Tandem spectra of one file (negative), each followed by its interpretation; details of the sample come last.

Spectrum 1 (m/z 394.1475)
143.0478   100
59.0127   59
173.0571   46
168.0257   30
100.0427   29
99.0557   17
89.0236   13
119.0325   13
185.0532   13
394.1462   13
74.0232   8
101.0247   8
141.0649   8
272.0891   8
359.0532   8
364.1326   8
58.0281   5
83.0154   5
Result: C14H24N3O10-; most likely C14H25N3O10 as [M-H]-. No structure assigned. Retention time: 398 s.
Structure candidates for C14H25N3O10 [M-H]-, most likely first: CC(=O)NC1C(OCC(N)C(=O)NC(CO)C(=O)O)OC(CO)C(O)C1O (in silico) 0.19 | other 0.81
Annotated peaks: 394.1462 C14H24N3O10- precursor | 272.0891 C10H14N3O6- | 173.0571 C6H9N2O4- | 143.0478 C8H5N3-• | 101.0247 C4H5O3- | 99.0557 C4H7N2O- | 89.0236 C3H5O3-

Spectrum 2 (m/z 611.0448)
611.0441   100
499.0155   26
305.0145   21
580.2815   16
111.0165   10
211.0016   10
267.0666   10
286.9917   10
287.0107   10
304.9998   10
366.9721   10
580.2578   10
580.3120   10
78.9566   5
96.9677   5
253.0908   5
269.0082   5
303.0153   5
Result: C18H21N4O16P2-; most likely C18H22N4O16P2 as [M-H]-. No structure assigned. Likely class: Pyrimidine nucleotides. Retention time: 395 s.
Structure candidates for C18H22N4O16P2 [M-H]-, most likely first: O=c1ccn(C2OC3COP(=O)(O)OC4C(COP(=O)(O)OC3C2O)OC(n2ccc(=O)[nH]c2=O)C4O)c(=O)[nH]1 0.43 | O=c1ccn(C2OC3COP(=O)(O)OC4C(O)C(COP(=O)(O)OC3C2O)OC4n2ccc(=O)[nH]c2=O)c(=O)[nH]1 0.20 | other 0.37

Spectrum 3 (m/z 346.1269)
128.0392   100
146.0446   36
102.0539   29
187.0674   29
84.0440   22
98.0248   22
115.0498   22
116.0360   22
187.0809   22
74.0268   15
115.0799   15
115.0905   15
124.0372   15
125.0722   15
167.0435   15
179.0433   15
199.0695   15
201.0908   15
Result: Small ions: 98.0248 C4H4NO2-. Retention time: 401 s.

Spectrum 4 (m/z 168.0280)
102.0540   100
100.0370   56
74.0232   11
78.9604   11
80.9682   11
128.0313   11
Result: Composition C5H7NNaO4-; not identified further. Another ion of the same compound would help confirm this. Some main peaks are unassigned, so the spectrum may be mixed. Retention time: 396 s.

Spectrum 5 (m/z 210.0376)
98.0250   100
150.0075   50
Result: Likely N-acetyl-dl-glutamic acid, CC(=O)NC(CCC(=O)O)C(=O)O (C7H11NO5, [M+Na-2H]-). Another ion of the same compound would help confirm this. Retention time: 394 s.
Annotated peaks: 98.0250 C4H4NO2-

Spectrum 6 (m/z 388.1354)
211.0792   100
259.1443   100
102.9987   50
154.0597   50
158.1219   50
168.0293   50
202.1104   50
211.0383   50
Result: C13H21F3N3O7-; most likely C11H21N3O5 as [M+CF3COO]-. No structure assigned. Another ion of the same compound would help confirm this. Retention time: 396 s.
Annotated peaks: 259.1443 C12H20FN2O3- | 211.0792 C8H13F2O4- | 202.1104 C12H14N2O-• | 168.0293 C7H6NO4- | 154.0597 C4H7F3N3-

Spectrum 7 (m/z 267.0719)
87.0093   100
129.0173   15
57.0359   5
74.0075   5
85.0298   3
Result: Ion formula probably C9H15O9-. Another ion of the same compound would help confirm this. Retention time: 398 s.
Annotated peaks: 87.0093 C3H3O3-

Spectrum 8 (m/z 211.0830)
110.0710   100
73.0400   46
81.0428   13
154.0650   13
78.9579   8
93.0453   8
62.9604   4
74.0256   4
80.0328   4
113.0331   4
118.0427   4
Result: Composition C8H11N4O3-; not identified further. A better scan would help confirm this. Retention time: 398 s.

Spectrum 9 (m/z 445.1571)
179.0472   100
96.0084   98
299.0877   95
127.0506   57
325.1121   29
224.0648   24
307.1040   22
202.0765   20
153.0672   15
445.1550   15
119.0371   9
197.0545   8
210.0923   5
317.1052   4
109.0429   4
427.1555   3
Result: Reads as metal adduct ion. Retention time: 398 s.

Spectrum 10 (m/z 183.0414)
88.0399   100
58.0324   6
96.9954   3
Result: Ion formula probably C7H7N2O4-. Retention time: 399 s.

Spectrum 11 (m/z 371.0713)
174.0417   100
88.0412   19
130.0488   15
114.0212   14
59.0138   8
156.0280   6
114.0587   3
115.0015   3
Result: [M+CF3COO]- of C10H14N2O6; a weak lead is PyroGlu-Glu, O=C(O)CCC(NC(=O)C1CCC(=O)N1)C(=O)O or something close to it. Likely class: Carboxylic acids and derivatives. Another ion of the same compound would help confirm this. Retention time: 401 s.
Annotated peaks: 156.0280 C4H5F3NO2- | 130.0488 C3H7F3NO- | 114.0212 CH5FNO4- | 88.0412 C3H6NO2- | 59.0138 C2H3O2-

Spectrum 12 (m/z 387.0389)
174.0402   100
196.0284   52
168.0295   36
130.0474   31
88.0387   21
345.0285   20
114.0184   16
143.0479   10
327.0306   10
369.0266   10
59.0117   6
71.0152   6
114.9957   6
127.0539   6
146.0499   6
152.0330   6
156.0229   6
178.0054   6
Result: Mass differences fit C2H2O to 345.0285. Small ions: 114.0184 C4H4NO3-. Retention time: 399 s.

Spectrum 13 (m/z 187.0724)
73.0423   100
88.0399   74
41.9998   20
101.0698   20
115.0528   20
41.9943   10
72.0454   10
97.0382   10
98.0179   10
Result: C7H11N2O4-; most likely C7H12N2O4 as [M-H]-. No structure assigned. Retention time: 401 s.

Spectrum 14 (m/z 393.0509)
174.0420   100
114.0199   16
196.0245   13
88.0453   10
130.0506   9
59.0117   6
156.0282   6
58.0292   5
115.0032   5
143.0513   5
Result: Small ions: 130.0506 C5H8NO3-, 114.0199 C4H4NO3-. Retention time: 400 s.

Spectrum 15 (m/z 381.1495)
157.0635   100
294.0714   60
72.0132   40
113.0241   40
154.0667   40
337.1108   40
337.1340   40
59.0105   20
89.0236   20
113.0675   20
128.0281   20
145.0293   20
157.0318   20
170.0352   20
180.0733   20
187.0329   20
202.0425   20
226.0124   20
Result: Small ions: 113.0241 C5H5O3-, 89.0236 C3H5O3-. Often a marker: 113.0241 (hexuronic acid or hexose fragment), 89.0236 (lactate); isomers are possible. The spectrum may be mixed. Retention time: 395 s.

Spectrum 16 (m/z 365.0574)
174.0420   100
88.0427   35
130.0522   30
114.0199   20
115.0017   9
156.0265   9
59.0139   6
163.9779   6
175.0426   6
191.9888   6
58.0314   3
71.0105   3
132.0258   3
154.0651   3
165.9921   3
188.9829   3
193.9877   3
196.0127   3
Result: Small ions: 114.0199 C4H4NO3-, 59.0139 C2H3O2-. Retention time: 400 s.

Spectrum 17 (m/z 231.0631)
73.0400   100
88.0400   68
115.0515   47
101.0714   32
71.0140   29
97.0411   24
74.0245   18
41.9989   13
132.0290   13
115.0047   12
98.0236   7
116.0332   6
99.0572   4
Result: Likely 2-[(2-acetamidoacetyl)amino]butanedioic acid, CC(=O)NCC(=O)NC(CC(=O)O)C(=O)O or a close isomer (C8H12N2O6, [M-H]-). Likely class: Carboxylic acids and derivatives. Retention time: 400 s.
Structure candidates for C8H12N2O6 [M-H]-, most likely first: 2-[(2-acetamidoacetyl)amino]butanedioic acid, CC(=O)NCC(=O)NC(CC(=O)O)C(=O)O 0.74 | other 0.26
Annotated peaks: 132.0290 C4H6NO4- loss of C4H5NO2 | 115.0515 C4H7N2O2- | 115.0047 C4H3O4- | 101.0714 C4H9N2O- | 98.0236 C4H4NO2- | 97.0411 C4H5N2O- | 88.0400 C3H6NO2- | 74.0245 C2H4NO2- | 73.0400 C2H5N2O- | 71.0140 C3H3O2- | 41.9989 CNO-

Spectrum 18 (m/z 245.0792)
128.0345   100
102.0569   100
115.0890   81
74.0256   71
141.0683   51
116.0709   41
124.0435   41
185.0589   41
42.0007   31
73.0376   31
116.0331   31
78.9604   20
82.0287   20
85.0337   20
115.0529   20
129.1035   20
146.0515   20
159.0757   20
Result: Composition C9H13N2O6-; not identified further. A better scan would help confirm this. Retention time: 399 s.

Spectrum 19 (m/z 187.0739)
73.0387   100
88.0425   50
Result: Composition C7H11N2O4-; not identified further. A better scan would help confirm this. Some main peaks are unassigned, so the spectrum may be mixed. Retention time: 400 s.

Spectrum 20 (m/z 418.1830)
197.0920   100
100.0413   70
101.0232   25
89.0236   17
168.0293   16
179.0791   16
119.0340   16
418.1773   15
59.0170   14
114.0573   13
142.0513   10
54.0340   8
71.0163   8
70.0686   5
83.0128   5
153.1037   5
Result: C17H28N3O9-; most likely C17H29N3O9 as [M-H]-. No structure assigned. Retention time: 397 s.
Structure candidates for C17H29N3O9 [M-H]-, most likely first: CC(=O)NC1C(OC(C)C(N)C(=O)N2CCCC2C(=O)O)OC(CO)C(O)C1O (in silico) 0.11 | CC(=O)NC1C(OC(C)C(NC(=O)C2CCCN2)C(=O)O)OC(CO)C(O)C1O (in silico) 0.07 | other 0.82
Annotated peaks: 197.0920 C9H13N2O3- | 168.0293 C7H6NO4- | 153.1037 C8H13N2O- | 142.0513 C6H8NO3- | 119.0340 C4H7O4- | 100.0413 C4H6NO2- | 89.0236 C3H5O3- | 83.0128 C4H3O2- | 54.0340 C3H4N-

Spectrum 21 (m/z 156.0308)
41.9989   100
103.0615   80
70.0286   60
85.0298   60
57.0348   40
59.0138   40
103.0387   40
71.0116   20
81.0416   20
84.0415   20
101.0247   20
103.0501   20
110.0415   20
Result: Ion formula probably C6H6NO4-. Retention time: 399 s.
Annotated peaks: 101.0247 C4H5O3- loss of C2HNO | 85.0298 C4H5O2- loss of C2HNO2 | 70.0286 C3H4NO- loss of C3H2O3 | 59.0138 C2H3O2- loss of C4H3NO2 | 57.0348 C3H5O- loss of C3HNO3 | 41.9989 CNO-

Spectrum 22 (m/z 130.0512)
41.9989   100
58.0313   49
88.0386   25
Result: Ion formula probably C5H8NO3-. Another ion of the same compound would help confirm this. Retention time: 399 s.
Annotated peaks: 41.9989 CNO- loss of C4H8O2

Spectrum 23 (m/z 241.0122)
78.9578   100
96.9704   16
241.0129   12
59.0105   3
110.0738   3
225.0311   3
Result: C6H10O8P-; most likely C6H11O8P as [M-H]-. No structure assigned. Retention time: 402 s.
Annotated peaks: 241.0129 C6H10O8P- precursor | 96.9704 H2O4P- | 78.9578 O3P-

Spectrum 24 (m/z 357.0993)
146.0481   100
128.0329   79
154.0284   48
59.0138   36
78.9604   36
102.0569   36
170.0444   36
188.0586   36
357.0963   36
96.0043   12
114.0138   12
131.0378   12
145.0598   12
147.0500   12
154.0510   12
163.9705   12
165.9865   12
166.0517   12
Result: Small ions: 102.0569 C4H8NO2-, 59.0138 C2H3O2-. Retention time: 397 s.

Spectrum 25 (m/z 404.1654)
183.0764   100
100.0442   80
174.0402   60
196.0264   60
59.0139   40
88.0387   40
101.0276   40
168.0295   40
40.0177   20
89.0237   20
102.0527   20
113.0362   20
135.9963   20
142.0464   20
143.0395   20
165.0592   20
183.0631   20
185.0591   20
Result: Small ions: 89.0237 C3H5O3-, 59.0139 C2H3O2-. Often a marker: 89.0237 (lactate); isomers are possible. Retention time: 399 s.

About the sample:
Organism: Homo sapiens
Acquired on: ABI Sciex 6600 TripleTOF
Preparation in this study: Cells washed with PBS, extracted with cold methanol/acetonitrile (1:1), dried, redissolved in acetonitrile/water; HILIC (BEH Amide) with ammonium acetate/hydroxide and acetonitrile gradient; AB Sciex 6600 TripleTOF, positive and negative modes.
Genotype: wild type
Strain: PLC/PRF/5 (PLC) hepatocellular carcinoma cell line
Material: Cultured cells
This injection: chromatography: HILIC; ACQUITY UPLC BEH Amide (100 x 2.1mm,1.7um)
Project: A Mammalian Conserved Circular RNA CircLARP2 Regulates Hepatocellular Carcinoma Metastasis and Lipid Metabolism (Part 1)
